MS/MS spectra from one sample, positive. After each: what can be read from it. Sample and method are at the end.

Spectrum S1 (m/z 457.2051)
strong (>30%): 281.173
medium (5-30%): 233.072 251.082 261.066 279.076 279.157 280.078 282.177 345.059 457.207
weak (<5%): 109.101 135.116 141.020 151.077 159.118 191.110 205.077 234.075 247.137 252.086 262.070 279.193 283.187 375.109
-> Ion formula probably C20H34NaO10+. Another ion of the same compound would help confirm this. RT 4.1 min.
Peak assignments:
279.157 C14H24NaO4+
281.173 C14H26NaO4+
457.207 C20H34NaO10+ precursor

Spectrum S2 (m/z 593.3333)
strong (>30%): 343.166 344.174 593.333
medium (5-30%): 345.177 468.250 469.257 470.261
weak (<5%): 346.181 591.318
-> C33H45N4O6+; most likely C33H44N4O6 as [M+H]+. No structure assigned. Class: Tetrapyrroles and derivatives. RT 4.1 min.
Peak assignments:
343.166 C19H23N2O4+
344.174 C19H24N2O4+•
468.250 C26H34N3O5+
469.257 C26H35N3O5+•
593.333 C33H45N4O6+ precursor
Chance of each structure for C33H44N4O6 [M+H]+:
CCC1=C(C)C(=O)NC1CC1=NC(=Cc2[nH]c(CC3NC(=O)C(CC)C3C)c(C)c2CCC(=O)O)C(CCC(=O)O)=C1C (in silico), p=0.12
CCC=C(C)C(Cc1[nH]c(C=C2N=C(CC3NC(=O)C(C)=C3CC)C(C)=C2CCC(=O)O)c(CCC(=O)O)c1C)NC=O, p=0.04
none of these, p=0.84

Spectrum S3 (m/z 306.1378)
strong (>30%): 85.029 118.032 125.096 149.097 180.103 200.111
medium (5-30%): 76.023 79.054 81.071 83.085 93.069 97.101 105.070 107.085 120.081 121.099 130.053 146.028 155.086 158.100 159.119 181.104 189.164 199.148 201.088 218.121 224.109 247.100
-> C13H24NO5S+; most likely C13H23NO5S as [M+H]+. No structure assigned. A better scan would help confirm this. RT 4.2 min.
Peak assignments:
76.023 C2H6NS+
79.054 C6H7+
81.071 C6H9+
83.085 C6H11+
85.029 C4H5O2+
93.069 C7H9+
97.101 C7H13+
105.070 C8H9+
118.032 C4H8NOS+
120.081 C8H10N+
125.096 C8H13O+
146.028 C5H8NO2S+
149.097 C10H13O+
155.086 C12H11+
158.100 C8H16NS+
180.103 C10H14NO2+
200.111 C10H18NOS+
218.121 C10H20NO2S+ (C3H4O3 lost)

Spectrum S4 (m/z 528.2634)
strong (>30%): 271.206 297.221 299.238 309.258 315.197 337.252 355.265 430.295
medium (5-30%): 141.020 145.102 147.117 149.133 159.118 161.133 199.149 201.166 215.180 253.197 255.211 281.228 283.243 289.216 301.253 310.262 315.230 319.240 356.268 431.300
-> Ion formula probably C26H42NO8S+. Class: Steroids and steroid derivatives. RT 4.4 min.
Peak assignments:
141.020 C6H5O4+
145.102 C11H13+
147.117 C11H15+
149.133 C11H17+
159.118 C12H15+
161.133 C12H17+
199.149 C15H19+
201.166 C15H21+
215.180 C16H23+
253.197 C19H25+
255.211 C19H27+
271.206 C19H27O+
281.228 C21H29+
283.243 C21H31+
289.216 C19H29O2+
297.221 C21H29O+
299.238 C21H31O+
301.253 C21H33O+
309.258 C23H33+
315.197 C20H27O3+
355.265 C24H35O2+

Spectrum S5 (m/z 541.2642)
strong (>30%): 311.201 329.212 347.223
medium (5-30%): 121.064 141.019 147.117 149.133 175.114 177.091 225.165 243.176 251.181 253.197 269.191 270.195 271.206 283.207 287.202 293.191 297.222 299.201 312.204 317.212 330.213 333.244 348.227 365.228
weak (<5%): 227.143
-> Tentatively CC12CCC(OC3OC(C(=O)O)C(O)C(O)C3O)CC1CCC1C2C(=O)CC2(C)C1CCC2(O)C(=O)CO or a related isomer (C27H40O11, [M+H]+). Class: Steroids and steroid derivatives. RT 4.1 min.
Peak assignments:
141.019 C6H5O4+
147.117 C11H15+
149.133 C11H17+
175.114 C12H15O+
225.165 C17H21+
243.176 C17H23O+
251.181 C19H23+
253.197 C19H25+
269.191 C19H25O+
271.206 C19H27O+
283.207 C20H27O+
287.202 C19H27O2+
293.191 C21H25O+
297.222 C21H29O+
299.201 C20H27O2+
311.201 C21H27O2+
317.212 C20H29O3+
329.212 C21H29O3+
333.244 C21H33O3+
347.223 C21H31O4+
Chance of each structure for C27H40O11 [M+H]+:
CC12CCC(OC3OC(C(=O)O)C(O)C(O)C3O)CC1CCC1C2C(=O)CC2(C)C1CCC2(O)C(=O)CO, p=0.33
CC12CCC(O)CC1CCC1C2C(=O)CC2(C)C1CCC2(O)C(=O)COC1OC(C(=O)O)C(O)C(O)C1O, p=0.23
none of these, p=0.44

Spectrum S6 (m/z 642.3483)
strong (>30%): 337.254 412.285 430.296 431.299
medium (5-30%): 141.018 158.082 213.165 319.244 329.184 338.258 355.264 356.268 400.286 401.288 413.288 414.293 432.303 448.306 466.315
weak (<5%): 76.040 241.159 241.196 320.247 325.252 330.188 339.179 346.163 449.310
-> Tentatively CC(CCC(=O)NCC(=O)O)C1CCC2C3C(O)CC4CC(OC5OC(C(=O)O)C(O)C(O)C5O)CCC4(C)C3CC(O)C12C or a related isomer (C32H51NO12, [M+H]+). Class: Steroids and steroid derivatives. RT 4.4 min.
Peak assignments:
76.040 C2H6NO2+
141.018 C6H5O4+
158.082 C7H12NO3+
213.165 C16H21+
319.244 C24H31+
329.184 C16H27NO6+•
337.254 C24H33O+
355.264 C24H35O2+
400.286 C25H38NO3+
412.285 C26H38NO3+
430.296 C26H40NO4+
Chance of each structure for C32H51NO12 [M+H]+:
CC(CCC(=O)NCC(=O)O)C1CCC2C3C(O)CC4CC(OC5OC(C(=O)O)C(O)C(O)C5O)CCC4(C)C3CC(O)C12C, p=0.18
CC(CCC(=O)NCC(=O)O)C1CCC2C3CCC4CC(OC5OC(C(=O)O)C(O)C(O)C5O)CC(O)C4(C)C3CC(O)C12C, p=0.08
CC(CCC(=O)NCC(=O)O)C1CCC2C3C(O)C(OC4OC(C(=O)O)C(O)C(O)C4O)C4CC(O)CCC4(C)C3CCC12C (in silico), p=0.03
none of these, p=0.71

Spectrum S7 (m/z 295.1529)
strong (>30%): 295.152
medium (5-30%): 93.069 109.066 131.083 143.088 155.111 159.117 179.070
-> Ion formula C14H24NaO5+; adduct and structure open. Another ion of the same compound would help confirm this. RT 4.5 min.
Peak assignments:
109.066 C7H9O+
159.117 C12H15+
295.152 C14H24NaO5+ precursor

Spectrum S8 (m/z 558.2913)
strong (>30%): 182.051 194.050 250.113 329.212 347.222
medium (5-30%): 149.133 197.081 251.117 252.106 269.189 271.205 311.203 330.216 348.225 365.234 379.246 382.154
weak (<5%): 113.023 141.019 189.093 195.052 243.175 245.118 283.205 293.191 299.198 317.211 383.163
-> Ion formula probably C27H44NO11+. A better scan would help confirm this. RT 4.1 min.

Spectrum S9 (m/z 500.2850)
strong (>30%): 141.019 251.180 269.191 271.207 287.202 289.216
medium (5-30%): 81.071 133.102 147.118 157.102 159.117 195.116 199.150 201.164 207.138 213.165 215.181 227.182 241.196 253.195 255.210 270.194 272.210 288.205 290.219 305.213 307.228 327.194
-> Ion formula probably C25H42NO9+. A better scan would help confirm this. RT 4.2 min.
Peak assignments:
81.071 C6H9+
133.102 C10H13+
141.019 C6H5O4+
147.118 C11H15+
157.102 C12H13+
159.117 C12H15+
199.150 C15H19+
201.164 C15H21+
207.138 C13H19O2+
213.165 C16H21+
215.181 C16H23+
241.196 C18H25+
251.180 C19H23+
269.191 C19H25O+
271.207 C19H27O+
287.202 C19H27O2+
289.216 C19H29O2+
305.213 C19H29O3+
307.228 C19H31O3+
Chance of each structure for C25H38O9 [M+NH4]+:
11-beta-hydroxyandrosterone-3-glucuronide, CC12CC(O)C3C(CCC4CC(OC5OC(C(=O)O)C(O)C(O)C5O)CCC43C)C1CCC2=O, p=0.21
none of these, p=0.79

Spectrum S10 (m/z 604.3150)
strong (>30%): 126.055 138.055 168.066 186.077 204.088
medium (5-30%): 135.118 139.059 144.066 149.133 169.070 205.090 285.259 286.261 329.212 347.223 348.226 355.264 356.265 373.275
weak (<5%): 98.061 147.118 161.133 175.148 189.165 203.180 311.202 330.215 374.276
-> Fragments with one fitting formula: 149.133 C11H17+, 144.066 C6H10NO3+, 135.118 C10H15+. Tentative formulas, best first: C29H50NO10S+ 0.18. RT 4.1 min.

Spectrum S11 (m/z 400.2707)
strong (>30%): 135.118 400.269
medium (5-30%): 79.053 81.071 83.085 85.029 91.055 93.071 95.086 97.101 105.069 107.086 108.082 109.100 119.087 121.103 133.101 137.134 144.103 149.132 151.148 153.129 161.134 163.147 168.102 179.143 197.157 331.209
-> C21H38NO6+; most likely C21H37NO6 as [M+H]+. No structure assigned. RT 4.3 min.
Peak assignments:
81.071 C6H9+
83.085 C6H11+
85.029 C4H5O2+
91.055 C7H7+
93.071 C7H9+
95.086 C7H11+
105.069 C8H9+
107.086 C8H11+
108.082 C7H10N+
119.087 C9H11+
121.103 C9H13+
135.118 C10H15+
137.134 C10H17+
144.103 C7H14NO2+
149.132 C11H17+
151.148 C11H19+
153.129 C10H17O+
161.134 C12H17+
168.102 C9H14NO2+
400.269 C21H38NO6+ precursor

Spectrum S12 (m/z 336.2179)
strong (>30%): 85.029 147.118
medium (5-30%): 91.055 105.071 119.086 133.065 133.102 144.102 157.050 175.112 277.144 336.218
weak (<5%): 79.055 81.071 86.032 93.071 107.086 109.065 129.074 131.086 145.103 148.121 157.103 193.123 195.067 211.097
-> Tentatively the lipid CAR 12:4 (C19H29NO4, [M+H]+). RT 4.3 min.
Peak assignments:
79.055 C6H7+
85.029 C4H5O2+
91.055 C7H7+
105.071 C8H9+
119.086 C9H11+
133.065 C9H9O+
133.102 C10H13+
144.102 C7H14NO2+
147.118 C11H15+
157.050 C7H9O4+
175.112 C12H15O+
277.144 C16H21O4+ (C3H9N lost)
336.218 C19H30NO4+ precursor

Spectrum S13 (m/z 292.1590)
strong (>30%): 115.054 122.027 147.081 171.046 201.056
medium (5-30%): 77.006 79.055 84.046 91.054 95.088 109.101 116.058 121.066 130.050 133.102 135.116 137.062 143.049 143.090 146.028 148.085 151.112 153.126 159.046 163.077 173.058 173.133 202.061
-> Fragments with one fitting formula: 173.133 C13H17+, 133.102 C10H13+, 130.050 C5H8NO3+, 115.054 C9H7+, 109.101 C8H13+, 91.054 C7H7+, 84.046 C4H6NO+, 79.055 C6H7+. RT 4.2 min.

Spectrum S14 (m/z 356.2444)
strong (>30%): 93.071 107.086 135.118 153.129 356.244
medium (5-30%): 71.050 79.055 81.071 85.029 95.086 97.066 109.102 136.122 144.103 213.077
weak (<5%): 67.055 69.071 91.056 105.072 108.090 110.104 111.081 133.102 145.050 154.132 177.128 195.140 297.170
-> C19H34NO5+; most likely C19H33NO5 as [M+H]+. No structure assigned. RT 4.3 min.
Peak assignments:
71.050 C4H7O+
79.055 C6H7+
81.071 C6H9+
85.029 C4H5O2+
93.071 C7H9+
95.086 C7H11+
97.066 C6H9O+
107.086 C8H11+
109.102 C8H13+
111.081 C7H11O+
135.118 C10H15+
144.103 C7H14NO2+
153.129 C10H17O+
213.077 C10H13O5+
356.244 C19H34NO5+ precursor

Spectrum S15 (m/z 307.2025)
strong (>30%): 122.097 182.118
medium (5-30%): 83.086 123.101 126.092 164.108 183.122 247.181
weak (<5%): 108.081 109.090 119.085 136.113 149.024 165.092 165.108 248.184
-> Ion formula probably C17H27N2O3+. RT 4.4 min.
Peak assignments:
83.086 C6H11+
122.097 C8H12N+
126.092 C7H12NO+
136.113 C9H14N+
164.108 C10H14NO+
182.118 C10H16NO2+
247.181 C15H23N2O+ (C2H4O2 lost)

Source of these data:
Source: Homo sapiens
Mass spectrometer: maXis
Preparation in this study: Swabs extracted in 90% ethanol; samples injected in 50% MeOH with 1 uM sulfadimethoxine; C18 reversed-phase UHPLC on a Bruker maXis Impact, positive mode MS/MS.
Clinical group: pregnant
Material: urine
Method: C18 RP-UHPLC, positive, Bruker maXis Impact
Treatment: before probiotic supplement
Project: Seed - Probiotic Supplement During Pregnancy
